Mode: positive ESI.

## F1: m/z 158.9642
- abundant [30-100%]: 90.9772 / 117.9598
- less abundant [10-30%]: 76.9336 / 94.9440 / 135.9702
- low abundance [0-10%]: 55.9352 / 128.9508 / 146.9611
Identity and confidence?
Likely inorganic or metal-containing ion. Retention 11.8 min.

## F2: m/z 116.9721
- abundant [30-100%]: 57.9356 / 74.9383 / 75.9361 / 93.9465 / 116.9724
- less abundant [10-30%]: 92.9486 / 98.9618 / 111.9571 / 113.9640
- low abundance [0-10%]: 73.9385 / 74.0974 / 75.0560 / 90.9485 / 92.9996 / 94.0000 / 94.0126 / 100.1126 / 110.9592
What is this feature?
Likely inorganic or metal-containing ion. Retention 11.9 min.

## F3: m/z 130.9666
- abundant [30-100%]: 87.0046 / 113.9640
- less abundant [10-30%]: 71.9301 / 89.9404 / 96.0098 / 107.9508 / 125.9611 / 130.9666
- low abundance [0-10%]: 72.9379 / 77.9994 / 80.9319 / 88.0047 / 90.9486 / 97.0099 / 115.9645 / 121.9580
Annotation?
Likely inorganic or metal-containing ion. This scan alone may not settle the call. Retention 11.9 min.

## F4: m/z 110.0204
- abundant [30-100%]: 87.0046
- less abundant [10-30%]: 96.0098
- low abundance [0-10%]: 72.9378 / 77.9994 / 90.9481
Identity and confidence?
Reads as magnesium adduct ion (MgC2H4N3O+). Retention 11.9 min.

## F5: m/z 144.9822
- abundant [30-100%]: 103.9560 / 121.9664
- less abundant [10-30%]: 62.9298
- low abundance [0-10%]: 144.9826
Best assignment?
Likely inorganic or metal-containing ion. Retention 11.3 min.

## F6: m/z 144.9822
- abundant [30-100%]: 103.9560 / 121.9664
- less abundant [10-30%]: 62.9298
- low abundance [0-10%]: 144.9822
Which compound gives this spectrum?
Likely inorganic or metal-containing ion. Retention 9.9 min.

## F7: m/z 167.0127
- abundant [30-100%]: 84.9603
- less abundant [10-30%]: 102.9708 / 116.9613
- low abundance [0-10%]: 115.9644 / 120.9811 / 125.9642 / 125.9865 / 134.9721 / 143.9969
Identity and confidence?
Likely inorganic or metal-containing ion. Retention 11.9 min.

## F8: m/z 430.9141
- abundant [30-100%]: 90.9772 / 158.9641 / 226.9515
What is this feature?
Reads as salt cluster ion (C6H6O12Na7+). Retention 11.7 min.

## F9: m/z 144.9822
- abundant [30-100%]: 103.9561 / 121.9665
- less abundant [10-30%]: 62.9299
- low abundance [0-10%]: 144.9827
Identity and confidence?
Likely inorganic or metal-containing ion. Retention 10.6 min.

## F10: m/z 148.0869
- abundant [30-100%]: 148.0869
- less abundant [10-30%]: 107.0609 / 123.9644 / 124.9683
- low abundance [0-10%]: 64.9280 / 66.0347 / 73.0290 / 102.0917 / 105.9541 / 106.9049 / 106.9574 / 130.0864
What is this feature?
Ion formula probably C8H10N3+. Retention 11.8 min.

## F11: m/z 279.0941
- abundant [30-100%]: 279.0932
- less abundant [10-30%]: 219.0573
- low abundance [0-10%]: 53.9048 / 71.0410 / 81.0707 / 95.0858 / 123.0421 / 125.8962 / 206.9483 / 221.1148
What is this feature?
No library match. Formula: undetermined. Fragments with one fitting formula: 95.0858 C7H11+, 81.0707 C6H9+. Retention 9.2 min.

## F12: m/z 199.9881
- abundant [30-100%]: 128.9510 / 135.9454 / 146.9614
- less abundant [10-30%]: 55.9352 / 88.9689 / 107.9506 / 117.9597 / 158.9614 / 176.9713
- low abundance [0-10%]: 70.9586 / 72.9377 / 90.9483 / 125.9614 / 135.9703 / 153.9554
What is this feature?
Likely inorganic or metal-containing ion. Retention 11.9 min.

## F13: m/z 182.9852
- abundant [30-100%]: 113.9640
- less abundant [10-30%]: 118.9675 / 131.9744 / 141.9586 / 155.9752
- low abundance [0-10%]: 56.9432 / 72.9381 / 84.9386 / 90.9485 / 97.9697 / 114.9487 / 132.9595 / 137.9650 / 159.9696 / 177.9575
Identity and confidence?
Likely inorganic or metal-containing ion. Retention 11.9 min.

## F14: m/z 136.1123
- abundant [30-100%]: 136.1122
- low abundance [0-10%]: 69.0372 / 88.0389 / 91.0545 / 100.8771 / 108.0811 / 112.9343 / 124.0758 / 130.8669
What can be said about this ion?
Ion formula C9H14N+; adduct and structure open. Retention 11.3 min.

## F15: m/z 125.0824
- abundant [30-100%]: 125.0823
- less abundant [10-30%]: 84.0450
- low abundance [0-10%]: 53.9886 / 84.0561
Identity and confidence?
Ion formula probably C5H9N4+. Retention 11.7 min.

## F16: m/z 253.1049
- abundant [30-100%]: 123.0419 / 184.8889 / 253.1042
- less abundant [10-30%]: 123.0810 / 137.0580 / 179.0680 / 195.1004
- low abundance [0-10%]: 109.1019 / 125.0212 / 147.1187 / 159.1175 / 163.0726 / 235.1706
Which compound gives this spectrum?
Ion C11H18NaO5+, likely [M+Na]+ of C11H18O5; structure open. Retention 9.2 min.
Peak assignments: m/z 109.1019 C8H13+; m/z 123.0419 C5H8NaO2+; m/z 123.0810 C8H11O+; m/z 125.0212 C4H6NaO3+; m/z 137.0580 C6H10NaO2+; m/z 163.0726 C8H12NaO2+ (C3H6O3 lost); m/z 179.0680 C8H12NaO3+ (C3H6O2 lost); m/z 195.1004 C9H16NaO3+ (C2H2O2 lost); m/z 253.1042 C11H18NaO5+ precursor

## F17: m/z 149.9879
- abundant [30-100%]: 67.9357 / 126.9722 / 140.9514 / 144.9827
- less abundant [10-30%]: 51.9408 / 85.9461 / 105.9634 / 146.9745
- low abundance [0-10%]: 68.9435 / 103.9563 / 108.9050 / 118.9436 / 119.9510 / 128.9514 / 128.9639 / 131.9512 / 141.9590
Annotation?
Likely inorganic or metal-containing ion. Retention 11.9 min.

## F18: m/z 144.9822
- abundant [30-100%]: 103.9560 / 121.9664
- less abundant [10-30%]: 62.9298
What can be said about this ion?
Likely inorganic or metal-containing ion. Retention 9.3 min.

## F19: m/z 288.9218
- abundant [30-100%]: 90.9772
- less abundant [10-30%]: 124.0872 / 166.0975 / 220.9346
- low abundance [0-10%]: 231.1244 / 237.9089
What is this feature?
Likely inorganic or metal-containing ion. Retention 11.9 min.

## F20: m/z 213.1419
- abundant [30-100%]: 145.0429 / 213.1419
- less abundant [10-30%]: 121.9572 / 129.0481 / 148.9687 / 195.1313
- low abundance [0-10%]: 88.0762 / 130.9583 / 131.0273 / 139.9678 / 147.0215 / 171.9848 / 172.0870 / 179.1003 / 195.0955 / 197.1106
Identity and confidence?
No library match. Formula: undetermined. Losses from the precursor: H2O to 195.1313. Retention 11.8 min.

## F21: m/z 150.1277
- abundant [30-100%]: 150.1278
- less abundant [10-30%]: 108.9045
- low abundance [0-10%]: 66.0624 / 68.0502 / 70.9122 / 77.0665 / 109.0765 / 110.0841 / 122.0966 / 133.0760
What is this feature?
Ion formula probably C10H16N+. Retention 11.7 min.

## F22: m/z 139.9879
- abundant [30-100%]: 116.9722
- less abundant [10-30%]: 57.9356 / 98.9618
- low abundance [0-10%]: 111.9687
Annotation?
Likely inorganic or metal-containing ion. Retention 11.8 min.

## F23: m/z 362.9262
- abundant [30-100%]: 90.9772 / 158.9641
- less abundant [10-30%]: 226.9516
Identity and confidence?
Reads as salt cluster ion (C5H5O10Na6+). Retention 11.8 min.

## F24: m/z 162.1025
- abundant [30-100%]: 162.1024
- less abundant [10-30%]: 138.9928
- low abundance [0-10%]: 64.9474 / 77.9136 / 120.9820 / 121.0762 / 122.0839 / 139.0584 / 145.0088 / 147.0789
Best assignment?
Ion formula probably C9H12N3+. This spectrum alone may not be enough to confirm it. Retention 11.8 min.

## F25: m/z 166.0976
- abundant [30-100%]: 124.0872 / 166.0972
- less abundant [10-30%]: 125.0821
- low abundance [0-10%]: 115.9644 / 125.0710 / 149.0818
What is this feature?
Ion C8H12N3O+, likely [M+H]+ of C8H11N3O; structure open. Retention 11.7 min.
Ranked candidates for C8H11N3O [M+H]+: N-(2,5-dimethylpyrimidin-4-yl)acetamide, CC(=O)Nc1nc(C)ncc1C (in silico): 9%; CC(=O)Nc1cnc(C)nc1C (in silico): 4%; CC(=O)Nc1nc(C)cnc1C (in silico): 4%; something else: 83%
Peak assignments: m/z 124.0872 C6H10N3+ (C2H2O lost); m/z 125.0710 C6H9N2O+ (C2H3N lost); m/z 166.0972 C8H12N3O+ precursor

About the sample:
Acquired on: Q Exactive
Dose: 10 ug/ml
Title: samples run for paper
